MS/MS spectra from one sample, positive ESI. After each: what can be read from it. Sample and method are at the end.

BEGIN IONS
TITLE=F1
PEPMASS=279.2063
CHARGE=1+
57.0706 9 C4H9+
58.0658 2
67.0548 4
69.0705 5 C5H9+
71.0859 3
81.0703 7 C6H9+
83.0859 4 C6H11+
93.0702 3
95.0859 6 C7H11+
97.1016 3
107.0858 2
109.1013 4 C8H13+
121.1013 3
123.1170 3
133.1011 2
135.1167 2
149.0231 51
150.0266 4
163.1111 3
167.9936 2
174.9003 3
192.9112 5
210.9205 2
219.1739 100 C15H23O+
220.1773 19
245.2259 3
249.0902 4
263.2363 2
END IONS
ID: Best ion formula, uncertain: C16H27N2O2+. Observed at 58.5 min.
Candidates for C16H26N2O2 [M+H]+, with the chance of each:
- (3,5-ditert-butyl-4-hydroxyphenyl)methylurea, CC(C)(C)c1cc(CNC(N)=O)cc(C(C)(C)C)c1O (0.13)
- CN(Cc1cc(C(C)(C)C)c(O)c(C(C)(C)C)c1)N=O (in silico) (0.09)
- other (0.78)

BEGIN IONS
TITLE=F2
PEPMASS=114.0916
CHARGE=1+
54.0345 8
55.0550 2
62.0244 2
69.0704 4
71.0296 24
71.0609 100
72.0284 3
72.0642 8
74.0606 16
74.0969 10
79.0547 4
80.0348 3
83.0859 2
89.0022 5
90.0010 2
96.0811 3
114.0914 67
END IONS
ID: Ion C6H12NO+, likely [M+H]+ of C6H11NO; structure open. Much of the strong signal is not assigned to this ion. Observed at 58.6 min.

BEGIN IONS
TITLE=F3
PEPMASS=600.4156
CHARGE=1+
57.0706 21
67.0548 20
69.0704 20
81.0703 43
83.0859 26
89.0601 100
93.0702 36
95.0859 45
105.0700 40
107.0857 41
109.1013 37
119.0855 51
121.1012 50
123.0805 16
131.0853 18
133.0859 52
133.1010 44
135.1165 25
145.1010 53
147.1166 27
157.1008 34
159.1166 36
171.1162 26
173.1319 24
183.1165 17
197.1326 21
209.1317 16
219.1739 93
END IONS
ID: Low-mass fragments fit 159.1166 C12H15+, 147.1166 C11H15+, 145.1010 C11H13+, 135.1165 C10H15+, 133.1010 C10H13+, 133.0859 C6H13O3+, 131.0853 C10H11+, 123.0805 C8H11O+, 121.1012 C9H13+, 119.0855 C9H11+, 109.1013 C8H13+, 107.0857 C8H11+, 105.0700 C8H9+, 95.0859 C7H11+, 93.0702 C7H9+, 89.0601 C4H9O2+, 83.0859 C6H11+, 81.0703 C6H9+, 69.0704 C5H9+, 67.0548 C5H7+. Commonly read as 133.0859 (polyethylene glycol unit), 89.0601 (polyethylene glycol unit), though other structures fit. No confident formula. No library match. Observed at 58.4 min.

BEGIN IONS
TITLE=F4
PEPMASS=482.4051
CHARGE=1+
57.0706 9 C4H9+
67.0548 3
69.0704 4
71.0861 7 C5H11+
81.0704 7 C6H9+
83.0859 4
85.1016 6 C6H13+
89.0601 100
90.0634 4
95.0858 7 C7H11+
97.1017 3
107.0858 3
109.1016 5 C8H13+
111.1169 3
121.1011 5 C9H13+
123.1171 3
133.0858 58
134.0891 3
139.1113 5 C9H15O+
177.1119 9
203.1275 7 C10H19O4+
212.1179 4
213.1205 4
219.1739 39 C15H23O+
220.1770 5
265.1077 5
266.1296 3
283.1739 4
END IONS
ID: Ion C25H56NO7+, likely [M+NH4]+ of C25H52O7; structure open. Likely class: Organooxygen compounds. Observed at 58.6 min.
Candidates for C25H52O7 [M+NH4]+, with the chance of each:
- CCCCCCCCCCCCCOCCOCCOCCOCCOCCOCCO (0.21)
- CCCCCCCCCCCC(C)OCCOCCOCCOCCOCCOCCO (in silico) (0.12)
- CC(C)CCCCCCCCCCOCCOCCOCCOCCOCCOCCO (0.03)
- other (0.64)

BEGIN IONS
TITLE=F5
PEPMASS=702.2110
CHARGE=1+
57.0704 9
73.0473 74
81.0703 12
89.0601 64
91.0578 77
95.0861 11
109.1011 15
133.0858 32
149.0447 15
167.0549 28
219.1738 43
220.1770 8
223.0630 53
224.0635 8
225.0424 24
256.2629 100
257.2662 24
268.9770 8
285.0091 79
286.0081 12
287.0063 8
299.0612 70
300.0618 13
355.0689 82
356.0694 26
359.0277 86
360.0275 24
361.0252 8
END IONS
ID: Reads as siloxane background ion. Observed at 58.5 min.

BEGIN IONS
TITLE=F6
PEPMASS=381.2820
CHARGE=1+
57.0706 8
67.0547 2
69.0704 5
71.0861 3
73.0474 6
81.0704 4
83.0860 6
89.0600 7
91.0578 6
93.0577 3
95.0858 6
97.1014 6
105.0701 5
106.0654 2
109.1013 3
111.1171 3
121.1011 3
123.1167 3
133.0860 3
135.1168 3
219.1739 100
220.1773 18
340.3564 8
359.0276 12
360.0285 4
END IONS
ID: Low-mass fragments fit 97.1014 C7H13+, 95.0858 C7H11+, 89.0600 C4H9O2+, 83.0860 C6H11+. No confident formula. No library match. Observed at 58.3 min.

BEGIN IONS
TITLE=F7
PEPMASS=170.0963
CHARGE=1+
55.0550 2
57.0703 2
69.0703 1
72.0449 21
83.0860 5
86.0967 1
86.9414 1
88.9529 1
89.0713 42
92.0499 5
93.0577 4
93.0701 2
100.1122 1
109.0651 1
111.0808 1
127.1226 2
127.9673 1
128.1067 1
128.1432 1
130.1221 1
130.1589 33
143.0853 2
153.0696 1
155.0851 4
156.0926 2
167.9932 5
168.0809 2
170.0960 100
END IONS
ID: Composition C12H12N+; not identified further. Observed at 58.3 min.

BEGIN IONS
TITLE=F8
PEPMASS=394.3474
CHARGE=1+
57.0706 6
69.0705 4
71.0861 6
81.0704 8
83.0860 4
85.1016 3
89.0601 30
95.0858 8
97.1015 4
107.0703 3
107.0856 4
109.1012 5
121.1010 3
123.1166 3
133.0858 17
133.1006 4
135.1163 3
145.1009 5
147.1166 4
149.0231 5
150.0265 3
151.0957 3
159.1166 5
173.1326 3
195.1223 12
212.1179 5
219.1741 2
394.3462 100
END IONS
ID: Low-mass fragments fit 173.1326 C13H17+, 159.1166 C12H15+, 149.0231 C8H5O3+, 147.1166 C11H15+, 145.1009 C11H13+, 133.0858 C6H13O3+, 123.1166 C9H15+, 121.1010 C9H13+, 109.1012 C8H13+, 107.0856 C8H11+, 107.0703 C4H11O3+, 97.1015 C7H13+, 95.0858 C7H11+, 89.0601 C4H9O2+, 85.1016 C6H13+, 83.0860 C6H11+, 81.0704 C6H9+, 71.0861 C5H11+. Commonly read as 149.0231 (phthalate), 133.0858 (polyethylene glycol unit), 89.0601 (polyethylene glycol unit), though other structures fit. No confident formula. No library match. Observed at 58.6 min.

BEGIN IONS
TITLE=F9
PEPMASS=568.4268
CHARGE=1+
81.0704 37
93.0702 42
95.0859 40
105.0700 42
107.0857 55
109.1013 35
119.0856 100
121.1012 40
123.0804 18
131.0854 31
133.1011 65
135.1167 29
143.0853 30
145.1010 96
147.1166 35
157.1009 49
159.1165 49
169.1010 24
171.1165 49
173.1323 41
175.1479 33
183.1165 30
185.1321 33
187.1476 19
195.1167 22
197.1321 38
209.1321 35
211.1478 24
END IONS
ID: Low-mass fragments fit 173.1323 C13H17+, 169.1010 C13H13+, 157.1009 C12H13+, 147.1166 C11H15+, 145.1010 C11H13+, 143.0853 C11H11+, 135.1167 C10H15+, 133.1011 C10H13+, 131.0854 C10H11+, 123.0804 C8H11O+, 121.1012 C9H13+, 119.0856 C9H11+, 109.1013 C8H13+, 107.0857 C8H11+, 105.0700 C8H9+, 95.0859 C7H11+, 93.0702 C7H9+, 81.0704 C6H9+. No confident formula. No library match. Observed at 58.5 min.

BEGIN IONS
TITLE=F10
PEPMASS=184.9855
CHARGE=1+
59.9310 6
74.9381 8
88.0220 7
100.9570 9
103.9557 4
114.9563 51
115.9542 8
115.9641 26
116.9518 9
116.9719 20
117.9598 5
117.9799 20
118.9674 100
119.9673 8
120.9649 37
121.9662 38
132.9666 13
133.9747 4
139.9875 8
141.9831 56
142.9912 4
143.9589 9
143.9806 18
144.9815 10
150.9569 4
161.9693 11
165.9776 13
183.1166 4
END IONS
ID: Reads as inorganic or metal-containing ion. Observed at 58.6 min.

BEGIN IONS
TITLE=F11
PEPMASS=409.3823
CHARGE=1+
57.0706 21 C4H9+
67.0549 15 C5H7+
69.0704 23 C5H9+
81.0703 64 C6H9+
83.0859 19 C6H11+
89.0601 80
93.0703 15 C7H9+
95.0858 76 C7H11+
107.0857 25 C8H11+
109.1013 67 C8H13+
121.1012 38 C9H13+
123.1168 31 C9H15+
133.0858 38
135.1165 26 C10H15+
137.1323 37 C10H17+
149.1322 28 C11H17+
151.0751 59
163.1484 19 C12H19+
189.0904 16
191.1068 23
195.1225 27
203.1063 100
203.1789 20 C15H23+
204.1098 13
205.1218 19
212.1177 31
213.1208 33
214.1244 14
END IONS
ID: Composition C30H49+; not identified further. Observed at 58.5 min.

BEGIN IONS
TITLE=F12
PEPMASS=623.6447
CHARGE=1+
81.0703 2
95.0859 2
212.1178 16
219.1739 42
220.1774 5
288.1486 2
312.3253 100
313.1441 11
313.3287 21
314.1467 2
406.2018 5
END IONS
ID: Best ion formula, uncertain: C40H83N2O2+. Observed at 58.6 min.

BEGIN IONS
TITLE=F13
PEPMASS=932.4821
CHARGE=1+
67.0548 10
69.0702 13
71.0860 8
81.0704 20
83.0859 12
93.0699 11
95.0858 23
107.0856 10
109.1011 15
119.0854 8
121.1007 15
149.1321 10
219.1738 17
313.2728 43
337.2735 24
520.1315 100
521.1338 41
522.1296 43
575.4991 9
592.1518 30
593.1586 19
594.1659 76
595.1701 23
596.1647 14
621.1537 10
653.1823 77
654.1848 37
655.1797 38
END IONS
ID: Low-mass fragments fit 119.0854 C9H11+, 109.1011 C8H13+, 107.0856 C8H11+, 95.0858 C7H11+, 93.0699 C7H9+, 83.0859 C6H11+, 81.0704 C6H9+, 71.0860 C5H11+, 69.0702 C5H9+, 67.0548 C5H7+. No confident formula. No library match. Observed at 58.4 min.

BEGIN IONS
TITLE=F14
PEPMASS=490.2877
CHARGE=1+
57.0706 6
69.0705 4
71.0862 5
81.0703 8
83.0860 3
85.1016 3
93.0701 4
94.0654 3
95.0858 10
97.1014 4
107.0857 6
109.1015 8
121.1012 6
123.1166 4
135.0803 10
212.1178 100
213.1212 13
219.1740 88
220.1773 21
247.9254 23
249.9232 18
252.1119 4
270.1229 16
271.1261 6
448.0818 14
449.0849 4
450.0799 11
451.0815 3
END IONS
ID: Low-mass fragments fit 135.0803 C9H11O+, 121.1012 C9H13+, 109.1015 C8H13+, 107.0857 C8H11+, 95.0858 C7H11+, 81.0703 C6H9+. No confident formula. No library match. Observed at 58.4 min.

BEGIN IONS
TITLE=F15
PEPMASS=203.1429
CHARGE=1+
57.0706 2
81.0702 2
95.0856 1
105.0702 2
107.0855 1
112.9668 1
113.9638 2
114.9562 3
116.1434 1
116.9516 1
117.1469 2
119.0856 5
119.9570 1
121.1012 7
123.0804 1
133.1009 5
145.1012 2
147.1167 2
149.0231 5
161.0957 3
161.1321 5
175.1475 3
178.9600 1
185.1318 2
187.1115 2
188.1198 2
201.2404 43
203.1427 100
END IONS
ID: Best ion formula, uncertain: C14H19O+. Observed at 58.3 min.

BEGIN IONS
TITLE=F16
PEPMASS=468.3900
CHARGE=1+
57.0706 16 C4H9+
67.0548 7 C5H7+
69.0703 6 C5H9+
71.0861 13 C5H11+
81.0703 14 C6H9+
83.0495 5 C5H7O+
83.0858 8 C6H11+
85.1015 9 C6H13+
89.0601 100
93.0701 6 C7H9+
95.0858 19 C7H11+
107.0859 9 C8H11+
109.1013 16 C8H13+
121.1012 13 C9H13+
123.1167 6 C9H15+
133.0857 62
133.1010 24 C10H13+
137.0959 21 C9H13O+
147.1167 6 C11H15+
149.1324 7 C11H17+
173.1323 6 C13H17+
177.1120 11
191.1427 37 C13H19O+
219.1741 25 C15H23O+
252.1118 10
283.1745 8 C12H27O7+
352.1881 5
466.5340 22
END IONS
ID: Best ion formula, uncertain: C24H54NO7+. This spectrum alone may not be enough to confirm it. Observed at 58.5 min.

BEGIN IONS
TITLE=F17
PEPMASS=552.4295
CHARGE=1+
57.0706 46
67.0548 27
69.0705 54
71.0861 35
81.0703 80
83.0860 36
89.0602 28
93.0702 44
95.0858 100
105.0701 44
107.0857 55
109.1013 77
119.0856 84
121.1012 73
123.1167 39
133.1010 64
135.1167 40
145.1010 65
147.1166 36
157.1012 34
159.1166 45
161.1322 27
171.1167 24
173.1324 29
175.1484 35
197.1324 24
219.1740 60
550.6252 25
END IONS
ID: Low-mass fragments fit 173.1324 C13H17+, 171.1167 C13H15+, 161.1322 C12H17+, 159.1166 C12H15+, 157.1012 C12H13+, 147.1166 C11H15+, 145.1010 C11H13+, 135.1167 C10H15+, 133.1010 C10H13+, 123.1167 C9H15+, 121.1012 C9H13+, 119.0856 C9H11+, 109.1013 C8H13+, 107.0857 C8H11+, 105.0701 C8H9+, 95.0858 C7H11+, 93.0702 C7H9+, 89.0602 C4H9O2+, 83.0860 C6H11+, 81.0703 C6H9+. Commonly read as 89.0602 (polyethylene glycol unit), though other structures fit. No confident formula. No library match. Observed at 58.4 min.

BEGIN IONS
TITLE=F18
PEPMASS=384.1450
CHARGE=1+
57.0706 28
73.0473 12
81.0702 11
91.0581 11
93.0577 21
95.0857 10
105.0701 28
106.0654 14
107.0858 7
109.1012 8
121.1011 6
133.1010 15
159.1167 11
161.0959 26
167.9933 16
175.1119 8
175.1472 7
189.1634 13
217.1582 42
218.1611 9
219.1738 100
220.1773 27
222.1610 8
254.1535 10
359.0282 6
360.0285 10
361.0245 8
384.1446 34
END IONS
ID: Low-mass fragments fit 161.0959 C11H13O+, 159.1167 C12H15+, 133.1010 C10H13+, 121.1011 C9H13+, 109.1012 C8H13+, 107.0858 C8H11+, 106.0654 C7H8N+, 105.0701 C8H9+, 95.0857 C7H11+, 81.0702 C6H9+. No confident formula. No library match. Observed at 58.4 min.

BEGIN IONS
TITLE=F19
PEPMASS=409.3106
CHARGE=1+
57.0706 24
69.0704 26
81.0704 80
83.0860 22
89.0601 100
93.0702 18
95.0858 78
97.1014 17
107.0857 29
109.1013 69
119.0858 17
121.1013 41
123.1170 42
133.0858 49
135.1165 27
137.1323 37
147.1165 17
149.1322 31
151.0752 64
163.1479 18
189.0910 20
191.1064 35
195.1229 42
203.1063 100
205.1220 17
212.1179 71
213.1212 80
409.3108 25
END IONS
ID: Low-mass fragments fit 163.1479 C12H19+, 149.1322 C11H17+, 137.1323 C10H17+, 135.1165 C10H15+, 133.0858 C6H13O3+, 123.1170 C9H15+, 121.1013 C9H13+, 119.0858 C9H11+, 109.1013 C8H13+, 107.0857 C8H11+, 97.1014 C7H13+, 95.0858 C7H11+, 93.0702 C7H9+, 89.0601 C4H9O2+, 83.0860 C6H11+, 81.0704 C6H9+. Commonly read as 133.0858 (polyethylene glycol unit), 89.0601 (polyethylene glycol unit), though other structures fit. No confident formula. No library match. Observed at 58.4 min.

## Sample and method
Organism or sample type: Nelumbo nucifera
Mass spectrometer: Q Exactive
Study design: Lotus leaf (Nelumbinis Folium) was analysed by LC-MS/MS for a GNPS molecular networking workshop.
Sample: method: Q Exactive; material: leaf
Project: Workshop molecular network
